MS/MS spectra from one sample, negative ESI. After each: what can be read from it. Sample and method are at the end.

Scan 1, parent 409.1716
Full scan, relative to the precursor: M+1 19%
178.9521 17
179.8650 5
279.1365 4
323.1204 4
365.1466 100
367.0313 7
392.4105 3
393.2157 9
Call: Best ion formula, uncertain: C17H29O11-. A better scan would help confirm this. Retention 1708 s. Collision energy 35.
Fragment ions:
  m/z 365.1466 C15H25O10- (loss of C2H4O)

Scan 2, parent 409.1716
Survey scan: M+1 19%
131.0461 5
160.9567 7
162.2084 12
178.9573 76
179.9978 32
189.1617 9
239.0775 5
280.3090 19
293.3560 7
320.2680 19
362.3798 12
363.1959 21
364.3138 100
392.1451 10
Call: Best ion formula, uncertain: C17H29O11-. A better scan would help confirm this. Much of the strong signal is not assigned to this ion. Retention 1708 s. Collision energy 35.

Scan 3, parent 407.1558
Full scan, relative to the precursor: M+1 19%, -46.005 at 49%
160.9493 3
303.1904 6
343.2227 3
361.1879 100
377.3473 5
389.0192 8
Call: The ion is C17H27O11-. A better scan would help confirm this. Much of the strong signal is not assigned to this ion. Retention 1710 s. Collision energy 35.

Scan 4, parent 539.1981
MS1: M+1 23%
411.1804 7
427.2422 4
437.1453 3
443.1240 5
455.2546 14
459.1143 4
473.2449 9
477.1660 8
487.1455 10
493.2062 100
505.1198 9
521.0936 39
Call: Best ion formula, uncertain: C22H35O15-. A better scan would help confirm this. Much of the strong signal is not assigned to this ion. Retention 1711 s. Collision energy 35.

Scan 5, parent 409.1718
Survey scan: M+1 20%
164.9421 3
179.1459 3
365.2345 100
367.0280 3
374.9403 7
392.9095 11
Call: Best ion formula, uncertain: C17H29O11-. A better scan would help confirm this. Much of the strong signal is not assigned to this ion. Retention 1712 s. Collision energy 35.

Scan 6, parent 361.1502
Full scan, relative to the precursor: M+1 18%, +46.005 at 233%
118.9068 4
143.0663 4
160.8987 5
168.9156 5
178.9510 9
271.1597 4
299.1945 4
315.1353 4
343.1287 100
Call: Best ion formula, uncertain: C16H25O9-. Another ion of the same compound would help confirm this. Much of the strong signal is not assigned to this ion. Retention 1714 s. Collision energy 35.

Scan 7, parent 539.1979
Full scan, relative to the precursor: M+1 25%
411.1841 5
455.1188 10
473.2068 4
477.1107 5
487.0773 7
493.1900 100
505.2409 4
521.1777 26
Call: Best ion formula, uncertain: C22H35O15-. A better scan would help confirm this. Retention 1715 s. Collision energy 35.

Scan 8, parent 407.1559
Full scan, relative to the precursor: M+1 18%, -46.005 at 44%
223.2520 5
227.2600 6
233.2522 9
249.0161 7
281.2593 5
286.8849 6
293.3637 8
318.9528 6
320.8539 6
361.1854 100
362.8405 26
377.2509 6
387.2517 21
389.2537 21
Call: The ion is C17H27O11-. A better scan would help confirm this. Much of the strong signal is not assigned to this ion. Retention 1718 s. Collision energy 35.

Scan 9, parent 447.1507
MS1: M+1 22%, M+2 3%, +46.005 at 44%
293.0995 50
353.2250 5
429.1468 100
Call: Best ion formula, uncertain: C19H27O12-. Another ion of the same compound would help confirm this. Retention 1721 s. Collision energy 35.

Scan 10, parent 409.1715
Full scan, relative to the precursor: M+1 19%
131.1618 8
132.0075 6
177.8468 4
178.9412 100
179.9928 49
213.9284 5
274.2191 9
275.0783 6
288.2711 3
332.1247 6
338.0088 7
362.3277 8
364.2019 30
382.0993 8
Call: Best ion formula, uncertain: C17H29O11-. A better scan would help confirm this. Much of the strong signal is not assigned to this ion. Retention 1722 s. Collision energy 35.

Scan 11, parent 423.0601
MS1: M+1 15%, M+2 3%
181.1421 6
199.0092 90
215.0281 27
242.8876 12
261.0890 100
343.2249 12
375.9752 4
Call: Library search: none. Formula candidates: C17H16N2O9P- (score 0.17, explains 55%). Retention 1722 s. Collision energy 35.

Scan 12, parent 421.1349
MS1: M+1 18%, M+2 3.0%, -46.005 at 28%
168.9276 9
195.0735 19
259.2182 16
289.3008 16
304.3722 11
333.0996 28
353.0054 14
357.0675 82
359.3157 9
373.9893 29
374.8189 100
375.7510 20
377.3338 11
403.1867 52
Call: Best ion formula, uncertain: C17H25O12-. Much of the strong signal is not assigned to this ion. Retention 1723 s. Collision energy 35.

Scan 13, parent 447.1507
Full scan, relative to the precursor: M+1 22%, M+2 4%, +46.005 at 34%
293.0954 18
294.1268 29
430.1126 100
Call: Best ion formula, uncertain: C19H27O12-. Another ion of the same compound would help confirm this. Retention 1726 s. Collision energy 35.

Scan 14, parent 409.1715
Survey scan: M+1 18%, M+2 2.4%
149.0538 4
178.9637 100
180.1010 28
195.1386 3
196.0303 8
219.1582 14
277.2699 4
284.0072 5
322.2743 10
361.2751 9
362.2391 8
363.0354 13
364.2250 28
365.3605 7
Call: Best ion formula, uncertain: C17H29O11-. A better scan would help confirm this. Much of the strong signal is not assigned to this ion. Retention 1727 s. Collision energy 35.

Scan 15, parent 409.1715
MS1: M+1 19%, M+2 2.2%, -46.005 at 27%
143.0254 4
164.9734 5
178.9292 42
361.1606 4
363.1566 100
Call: Best ion formula, uncertain: C17H29O11-. A better scan would help confirm this. Much of the strong signal is not assigned to this ion. Retention 1735 s. Collision energy 35.

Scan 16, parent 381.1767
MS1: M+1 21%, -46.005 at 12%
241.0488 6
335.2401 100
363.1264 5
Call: Best ion formula, uncertain: C16H29O10-. A better scan would help confirm this. Much of the strong signal is not assigned to this ion. Retention 1736 s. Collision energy 35.

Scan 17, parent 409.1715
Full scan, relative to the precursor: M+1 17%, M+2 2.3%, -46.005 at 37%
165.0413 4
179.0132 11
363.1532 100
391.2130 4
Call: Best ion formula, uncertain: C17H29O11-. A better scan would help confirm this. Much of the strong signal is not assigned to this ion. Retention 1740 s. Collision energy 35.

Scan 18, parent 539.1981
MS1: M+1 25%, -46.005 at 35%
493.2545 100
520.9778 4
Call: Best ion formula, uncertain: C22H35O15-. A better scan would help confirm this. Much of the strong signal is not assigned to this ion. Retention 1740 s. Collision energy 35.

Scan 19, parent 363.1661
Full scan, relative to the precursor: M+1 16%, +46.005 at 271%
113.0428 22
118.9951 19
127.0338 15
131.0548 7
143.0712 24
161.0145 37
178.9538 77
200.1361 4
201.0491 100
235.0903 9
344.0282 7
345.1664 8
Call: Best ion formula, uncertain: C16H27O9-. Another ion of the same compound would help confirm this. Much of the strong signal is not assigned to this ion. Retention 1741 s. Collision energy 35.

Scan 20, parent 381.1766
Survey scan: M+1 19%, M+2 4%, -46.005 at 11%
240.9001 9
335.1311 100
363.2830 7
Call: Best ion formula, uncertain: C16H29O10-. A better scan would help confirm this. Much of the strong signal is not assigned to this ion. Retention 1744 s. Collision energy 35.

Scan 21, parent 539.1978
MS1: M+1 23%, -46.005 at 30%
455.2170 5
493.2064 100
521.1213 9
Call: Best ion formula, uncertain: C22H35O15-. A better scan would help confirm this. Much of the strong signal is not assigned to this ion. Retention 1744 s. Collision energy 35.

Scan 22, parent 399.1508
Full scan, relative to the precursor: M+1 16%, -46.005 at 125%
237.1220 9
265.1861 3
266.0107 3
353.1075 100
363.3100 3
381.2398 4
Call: Best ion formula, uncertain: C15H27O12-. Another ion of the same compound would help confirm this. Retention 1745 s. Collision energy 35.
Fragment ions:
  m/z 353.1075 C13H21O11- (loss of C2H6O)

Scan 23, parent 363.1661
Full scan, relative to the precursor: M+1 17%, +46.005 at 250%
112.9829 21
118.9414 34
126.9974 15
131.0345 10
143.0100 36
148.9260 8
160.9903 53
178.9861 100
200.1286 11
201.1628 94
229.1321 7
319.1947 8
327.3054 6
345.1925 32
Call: Best ion formula, uncertain: C16H27O9-. Another ion of the same compound would help confirm this. Much of the strong signal is not assigned to this ion. Retention 1749 s. Collision energy 35.

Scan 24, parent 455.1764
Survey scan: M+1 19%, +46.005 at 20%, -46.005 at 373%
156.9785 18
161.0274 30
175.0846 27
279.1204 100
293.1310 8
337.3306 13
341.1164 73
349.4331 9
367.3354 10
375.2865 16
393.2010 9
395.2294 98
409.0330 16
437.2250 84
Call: Best ion formula, uncertain: C18H31O13-. Another ion of the same compound would help confirm this. Much of the strong signal is not assigned to this ion. Retention 1750 s. Collision energy 35.

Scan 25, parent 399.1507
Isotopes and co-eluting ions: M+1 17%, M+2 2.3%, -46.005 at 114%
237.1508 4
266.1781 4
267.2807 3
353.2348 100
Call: Best ion formula, uncertain: C15H27O12-. Another ion of the same compound would help confirm this. Much of the strong signal is not assigned to this ion. Retention 1751 s. Collision energy 35.

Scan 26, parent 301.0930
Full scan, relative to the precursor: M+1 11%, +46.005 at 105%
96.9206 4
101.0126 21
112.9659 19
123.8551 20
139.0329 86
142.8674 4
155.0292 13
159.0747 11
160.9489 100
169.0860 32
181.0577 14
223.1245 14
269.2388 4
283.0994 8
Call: Best ion formula, uncertain: C13H17O8-. A better scan would help confirm this. Much of the strong signal is not assigned to this ion. Retention 1756 s. Collision energy 35.

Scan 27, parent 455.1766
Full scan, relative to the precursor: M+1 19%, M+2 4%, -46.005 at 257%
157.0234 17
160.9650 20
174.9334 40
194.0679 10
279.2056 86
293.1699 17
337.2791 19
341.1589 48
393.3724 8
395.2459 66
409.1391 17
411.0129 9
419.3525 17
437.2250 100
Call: Best ion formula, uncertain: C18H31O13-. Another ion of the same compound would help confirm this. Much of the strong signal is not assigned to this ion. Retention 1756 s. Collision energy 35.

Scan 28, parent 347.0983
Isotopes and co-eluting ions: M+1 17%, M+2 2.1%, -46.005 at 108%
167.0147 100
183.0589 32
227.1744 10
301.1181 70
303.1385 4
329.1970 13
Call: Best ion formula, uncertain: C14H19O10-. Another ion of the same compound would help confirm this. Much of the strong signal is not assigned to this ion. Retention 1760 s. Collision energy 35.

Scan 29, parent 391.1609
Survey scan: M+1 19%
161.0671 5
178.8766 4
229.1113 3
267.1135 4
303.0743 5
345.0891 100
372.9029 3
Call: Best ion formula, uncertain: C17H27O10-. Another ion of the same compound would help confirm this. Much of the strong signal is not assigned to this ion. Retention 1765 s. Collision energy 35.

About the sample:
Listed for the study as a whole: Petroselinum crispum, blank sample
Mass spectrometer: LTQ-FT (Thermo Fisher Scientific)
Sample: tissue: shoot; treatment: greenhouse grown, 15N labeled; cultivar: Paramount; organism: Petroselinum crispum
Project: LC-MS analysis of parsley
